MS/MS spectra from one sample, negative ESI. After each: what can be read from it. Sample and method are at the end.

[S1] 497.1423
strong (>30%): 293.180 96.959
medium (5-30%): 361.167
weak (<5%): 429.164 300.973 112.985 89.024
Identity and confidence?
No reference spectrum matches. Candidate ion formulas, none certain: C22H29N2O7S2- (72% of fragment height). tR 9.1 min. CE 40.

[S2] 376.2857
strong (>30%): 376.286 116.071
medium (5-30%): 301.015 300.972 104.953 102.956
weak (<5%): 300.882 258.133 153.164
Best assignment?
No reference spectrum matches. Candidate ion formulas, none certain: C23H38NO3- (41% of fragment height). The first would be C23H39NO3 as [M-H]-. tR 9.1 min. CE 40.

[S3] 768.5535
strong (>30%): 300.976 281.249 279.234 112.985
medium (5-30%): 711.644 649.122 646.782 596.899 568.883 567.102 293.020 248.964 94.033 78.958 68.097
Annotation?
Ion formula probably C43H79NO8P-. The spectrum may be mixed. tR 9.2 min. CE 40.

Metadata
Species: Triticum aestivum
Instrument: Thermo Q Exactive HF-X Orbitrap
Extract: 80% methanol
Strain: Zhoumai 22
Material: grain
Method: negative polarity, C18
Run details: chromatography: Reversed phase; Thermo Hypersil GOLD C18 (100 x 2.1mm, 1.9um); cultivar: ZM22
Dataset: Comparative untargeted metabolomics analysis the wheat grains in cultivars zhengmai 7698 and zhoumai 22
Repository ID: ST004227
